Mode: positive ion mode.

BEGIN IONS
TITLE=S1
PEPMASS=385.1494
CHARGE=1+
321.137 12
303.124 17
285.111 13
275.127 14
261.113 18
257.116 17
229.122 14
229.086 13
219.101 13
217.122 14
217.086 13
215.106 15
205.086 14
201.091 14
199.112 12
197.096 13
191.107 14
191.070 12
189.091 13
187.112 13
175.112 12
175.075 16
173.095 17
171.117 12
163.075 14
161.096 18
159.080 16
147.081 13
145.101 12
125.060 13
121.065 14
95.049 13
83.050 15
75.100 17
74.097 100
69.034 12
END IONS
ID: Likely formula C18H24O9 ([M+H]+, ion C18H25O9+). Eluted at 3.8 min.
Peak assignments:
69.034 C4H5O+
83.050 C5H7O+
95.049 C6H7O+
121.065 C8H9O+
125.060 C7H9O2+
147.081 C10H11O+
159.080 C11H11O+
161.096 C11H13O+
163.075 C10H11O2+
171.117 C13H15+
175.075 C11H11O2+
175.112 C12H15O+
187.112 C13H15O+ loss of C5H10O8
189.091 C12H13O2+ loss of C6H12O7
191.070 C11H11O3+ loss of C7H14O6
191.107 C12H15O2+ loss of C6H10O7
199.112 C14H15O+ loss of C4H10O8
201.091 C13H13O2+ loss of C5H12O7
205.086 C12H13O3+ loss of C6H12O6
217.086 C13H13O3+ loss of C5H12O6
261.113 C15H17O4+ loss of C3H8O5
303.124 C17H19O5+ loss of CH6O4

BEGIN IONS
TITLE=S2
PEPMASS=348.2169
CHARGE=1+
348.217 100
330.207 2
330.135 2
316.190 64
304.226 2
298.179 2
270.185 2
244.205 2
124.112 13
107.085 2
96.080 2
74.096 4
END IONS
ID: Likely formula C20H29NO4 ([M+H]+, ion C20H30NO4+). Eluted at 3.8 min.

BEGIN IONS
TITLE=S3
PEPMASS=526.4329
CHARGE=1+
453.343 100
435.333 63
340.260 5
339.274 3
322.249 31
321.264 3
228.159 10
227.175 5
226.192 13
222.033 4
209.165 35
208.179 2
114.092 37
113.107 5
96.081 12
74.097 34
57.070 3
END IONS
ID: Small ions: 114.092 C6H12NO+, 113.107 C6H13N2+, 96.081 C6H10N+, 74.097 C4H12N+. Eluted at 3.8 min.

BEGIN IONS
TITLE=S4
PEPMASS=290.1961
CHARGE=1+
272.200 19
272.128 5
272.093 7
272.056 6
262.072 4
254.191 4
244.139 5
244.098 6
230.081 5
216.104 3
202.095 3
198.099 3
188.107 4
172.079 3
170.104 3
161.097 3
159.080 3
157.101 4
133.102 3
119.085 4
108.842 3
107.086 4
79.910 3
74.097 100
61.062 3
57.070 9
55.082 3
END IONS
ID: Likely formula C14H27NO5 ([M+H]+, ion C14H28NO5+). This scan alone may not settle the call. Eluted at 3.8 min.
Peak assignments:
57.070 C4H9+
74.097 C4H12N+
119.085 C9H11+ loss of C5H17NO5

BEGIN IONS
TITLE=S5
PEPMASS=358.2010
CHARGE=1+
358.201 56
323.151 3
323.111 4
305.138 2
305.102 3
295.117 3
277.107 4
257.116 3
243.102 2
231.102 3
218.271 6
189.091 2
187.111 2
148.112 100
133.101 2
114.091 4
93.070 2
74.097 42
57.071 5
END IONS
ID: Best ion formula, uncertain: C21H28NO4+. Eluted at 3.8 min.
Peak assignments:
57.071 C4H9+
74.097 C4H12N+
148.112 C10H14N+
358.201 C21H28NO4+ precursor

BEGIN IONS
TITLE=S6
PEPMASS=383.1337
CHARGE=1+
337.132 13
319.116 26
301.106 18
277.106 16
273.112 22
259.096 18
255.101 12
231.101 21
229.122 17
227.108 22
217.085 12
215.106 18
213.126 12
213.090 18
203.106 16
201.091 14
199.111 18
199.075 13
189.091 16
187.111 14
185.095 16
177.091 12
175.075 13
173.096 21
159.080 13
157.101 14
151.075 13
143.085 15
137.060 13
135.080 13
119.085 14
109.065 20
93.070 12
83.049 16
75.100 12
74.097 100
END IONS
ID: Likely formula C18H22O9 ([M+H]+, ion C18H23O9+). Eluted at 3.9 min.

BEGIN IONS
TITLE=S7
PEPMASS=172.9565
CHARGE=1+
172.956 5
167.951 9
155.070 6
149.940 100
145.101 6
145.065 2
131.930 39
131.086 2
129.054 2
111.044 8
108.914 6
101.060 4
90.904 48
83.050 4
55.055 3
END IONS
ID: Reads as inorganic or metal-containing ion. Eluted at 3.9 min.

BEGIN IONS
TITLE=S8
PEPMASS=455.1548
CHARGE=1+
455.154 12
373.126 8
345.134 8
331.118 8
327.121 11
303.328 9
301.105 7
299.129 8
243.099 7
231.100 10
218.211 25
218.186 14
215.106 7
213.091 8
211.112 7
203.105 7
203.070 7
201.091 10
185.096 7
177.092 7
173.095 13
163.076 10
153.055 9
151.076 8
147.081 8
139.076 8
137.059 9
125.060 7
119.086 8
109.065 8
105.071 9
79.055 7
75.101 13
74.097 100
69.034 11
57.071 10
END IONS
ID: Small ions: 153.055 C8H9O3+, 151.076 C9H11O2+, 147.081 C10H11O+, 139.076 C8H11O2+, 125.060 C7H9O2+, 119.086 C9H11+, 79.055 C6H7+, 74.097 C4H12N+. Eluted at 3.9 min.

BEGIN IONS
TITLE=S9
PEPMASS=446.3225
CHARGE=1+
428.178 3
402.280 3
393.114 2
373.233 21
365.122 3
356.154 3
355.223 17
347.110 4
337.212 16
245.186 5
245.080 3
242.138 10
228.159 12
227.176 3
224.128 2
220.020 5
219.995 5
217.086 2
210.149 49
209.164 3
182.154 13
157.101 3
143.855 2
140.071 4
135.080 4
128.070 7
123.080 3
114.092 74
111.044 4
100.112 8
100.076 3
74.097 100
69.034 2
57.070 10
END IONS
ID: Tentatively O=C(O)CCCCCC(=O)NCCCCCCCCNC(=O)CCCCCC(=O)O or a related isomer (C22H40N2O6, [M+NH4]+). Class: Fatty Acyls. Eluted at 3.9 min.
Peak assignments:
57.070 C4H9+
74.097 C4H12N+
100.112 C6H14N+
111.044 C6H7O2+
114.092 C6H12NO+
128.070 C6H10NO2+
182.154 C11H20NO+
210.149 C12H20NO2+
245.186 C12H25N2O3+

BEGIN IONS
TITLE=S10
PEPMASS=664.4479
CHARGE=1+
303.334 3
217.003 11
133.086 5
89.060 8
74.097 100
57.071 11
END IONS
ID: Small ions: 89.060 C4H9O2+, 74.097 C4H12N+. Eluted at 3.9 min.

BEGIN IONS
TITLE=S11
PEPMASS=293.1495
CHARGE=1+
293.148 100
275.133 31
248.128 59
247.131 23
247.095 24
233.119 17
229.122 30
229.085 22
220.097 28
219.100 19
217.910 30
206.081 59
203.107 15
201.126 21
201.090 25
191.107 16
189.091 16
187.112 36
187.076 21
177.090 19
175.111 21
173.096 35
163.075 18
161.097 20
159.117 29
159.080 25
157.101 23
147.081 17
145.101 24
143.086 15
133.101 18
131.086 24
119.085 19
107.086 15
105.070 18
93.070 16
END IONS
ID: Mass differences fit CH3NO to 248.128. Small ions: 173.096 C12H13O+, 159.117 C12H15+, 159.080 C11H11O+, 157.101 C12H13+, 145.101 C11H13+, 143.086 C11H11+, 133.101 C10H13+, 131.086 C10H11+, 119.085 C9H11+, 107.086 C8H11+, 105.070 C8H9+, 93.070 C7H9+. Eluted at 3.9 min.

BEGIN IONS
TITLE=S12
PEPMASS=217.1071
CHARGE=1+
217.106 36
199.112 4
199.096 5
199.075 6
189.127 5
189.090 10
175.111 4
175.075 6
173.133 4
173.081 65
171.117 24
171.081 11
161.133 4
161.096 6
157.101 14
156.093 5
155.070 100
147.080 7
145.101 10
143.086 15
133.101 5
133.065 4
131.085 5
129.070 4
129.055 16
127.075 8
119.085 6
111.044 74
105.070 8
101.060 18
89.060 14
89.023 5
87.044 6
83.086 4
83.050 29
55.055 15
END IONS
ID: Likely formula C10H16O5 ([M+H]+, ion C10H17O5+). Eluted at 3.9 min.
Peak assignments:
55.055 C4H7+ loss of C6H10O5
83.050 C5H7O+ loss of C5H10O4
83.086 C6H11+ loss of C4H6O5
87.044 C4H7O2+ loss of C6H10O3
89.023 C3H5O3+ loss of C7H12O2
89.060 C4H9O2+ loss of C6H8O3
101.060 C5H9O2+ loss of C5H8O3
105.070 C8H9+ loss of C2H8O5
111.044 C6H7O2+ loss of C4H10O3
119.085 C9H11+ loss of CH6O5
127.075 C7H11O2+ loss of C3H6O3
129.055 C6H9O3+ loss of C4H8O2
133.065 C9H9O+ loss of CH8O4
155.070 C8H11O3+ loss of C2H6O2
173.081 C8H13O4+ loss of C2H4O
217.106 C10H17O5+ precursor
Candidates, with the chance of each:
Lactone G (AA-DEG), O=C1CCCCC(=O)OCCOCCO1 as [M+H]+: 0.30
bis(2-hydroxyethyl) hexanedioate, O=C(CCCCC(=O)OCCO)OCCO as [M+H-H2O]+: 0.14
other: 0.56

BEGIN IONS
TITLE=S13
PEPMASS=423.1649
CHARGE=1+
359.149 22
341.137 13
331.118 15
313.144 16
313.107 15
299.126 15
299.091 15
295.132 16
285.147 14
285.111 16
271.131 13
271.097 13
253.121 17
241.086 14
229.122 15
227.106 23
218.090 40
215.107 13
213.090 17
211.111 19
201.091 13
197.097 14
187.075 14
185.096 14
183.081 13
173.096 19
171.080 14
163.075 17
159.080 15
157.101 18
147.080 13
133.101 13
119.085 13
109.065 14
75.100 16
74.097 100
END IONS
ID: Best ion formula, uncertain: C21H27O9+. This scan alone may not settle the call. Eluted at 3.9 min.

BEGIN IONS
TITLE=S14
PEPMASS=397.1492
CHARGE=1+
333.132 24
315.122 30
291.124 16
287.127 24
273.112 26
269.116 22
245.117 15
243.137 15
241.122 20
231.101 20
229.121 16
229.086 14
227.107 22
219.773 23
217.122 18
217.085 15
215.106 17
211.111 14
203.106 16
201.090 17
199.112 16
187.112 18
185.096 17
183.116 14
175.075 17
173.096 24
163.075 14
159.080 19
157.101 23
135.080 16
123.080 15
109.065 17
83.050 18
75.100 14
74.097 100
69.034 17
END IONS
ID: Likely formula C19H24O9 ([M+H]+, ion C19H25O9+). Eluted at 3.9 min.
Peak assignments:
69.034 C4H5O+
83.050 C5H7O+
109.065 C7H9O+
123.080 C8H11O+
135.080 C9H11O+
157.101 C12H13+
159.080 C11H11O+
163.075 C10H11O2+
173.096 C12H13O+
175.075 C11H11O2+
185.096 C13H13O+
187.112 C13H15O+
199.112 C14H15O+ loss of C5H10O8
211.111 C15H15O+ loss of C4H10O8
217.122 C14H17O2+ loss of C5H8O7
227.107 C15H15O2+ loss of C4H10O7
229.086 C14H13O3+ loss of C5H12O6
245.117 C15H17O3+ loss of C4H8O6
273.112 C16H17O4+ loss of C3H8O5
291.124 C16H19O5+ loss of C3H6O4

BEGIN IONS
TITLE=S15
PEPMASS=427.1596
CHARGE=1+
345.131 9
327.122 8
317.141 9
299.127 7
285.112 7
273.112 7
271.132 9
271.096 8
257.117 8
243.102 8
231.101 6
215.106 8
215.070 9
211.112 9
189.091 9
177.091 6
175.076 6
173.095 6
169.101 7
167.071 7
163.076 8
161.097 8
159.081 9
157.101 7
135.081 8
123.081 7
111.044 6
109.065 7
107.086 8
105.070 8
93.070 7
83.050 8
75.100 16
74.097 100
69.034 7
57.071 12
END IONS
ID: Best ion formula, uncertain: C20H27O10+. Another ion of the same compound would help confirm this. Much of the strong signal is not assigned to this ion. Eluted at 3.9 min.

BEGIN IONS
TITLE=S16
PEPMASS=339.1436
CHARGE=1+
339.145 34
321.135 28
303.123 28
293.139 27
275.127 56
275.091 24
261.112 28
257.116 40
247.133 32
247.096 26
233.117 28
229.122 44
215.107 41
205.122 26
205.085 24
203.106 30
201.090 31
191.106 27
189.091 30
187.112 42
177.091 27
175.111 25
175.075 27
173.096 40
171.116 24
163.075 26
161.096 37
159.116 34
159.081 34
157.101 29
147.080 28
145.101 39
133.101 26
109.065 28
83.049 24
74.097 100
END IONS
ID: Likely formula C17H22O7 ([M+H]+, ion C17H23O7+). Eluted at 3.9 min.
Peak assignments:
83.049 C5H7O+
109.065 C7H9O+
133.101 C10H13+
145.101 C11H13+ loss of C6H10O7
147.080 C10H11O+ loss of C7H12O6
157.101 C12H13+ loss of C5H10O7
159.081 C11H11O+ loss of C6H12O6
161.096 C11H13O+ loss of C6H10O6
171.116 C13H15+ loss of C4H8O7
173.096 C12H13O+ loss of C5H10O6
175.075 C11H11O2+ loss of C6H12O5
175.111 C12H15O+ loss of C5H8O6
177.091 C11H13O2+ loss of C6H10O5
187.112 C13H15O+ loss of C4H8O6
189.091 C12H13O2+ loss of C5H10O5
215.107 C14H15O2+ loss of C3H8O5
229.122 C15H17O2+ loss of C2H6O5
233.117 C14H17O3+ loss of C3H6O4
247.096 C14H15O4+ loss of C3H8O3
247.133 C15H19O3+ loss of C2H4O4
293.139 C16H21O5+ loss of CH2O2
303.123 C17H19O5+ loss of 2 H2O
339.145 C17H23O7+ precursor

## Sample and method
Source given for the study: environmental samples
Instrument: Q Exactive
Preparation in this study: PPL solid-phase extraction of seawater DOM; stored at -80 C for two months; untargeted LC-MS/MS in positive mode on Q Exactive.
Sample: setting: shipboard incubation experiment; material: seawater dissolved organic matter (PPL extract); depth: 125m; time: start (T0); method: LC-MS/MS positive mode, Q Exactive
Title: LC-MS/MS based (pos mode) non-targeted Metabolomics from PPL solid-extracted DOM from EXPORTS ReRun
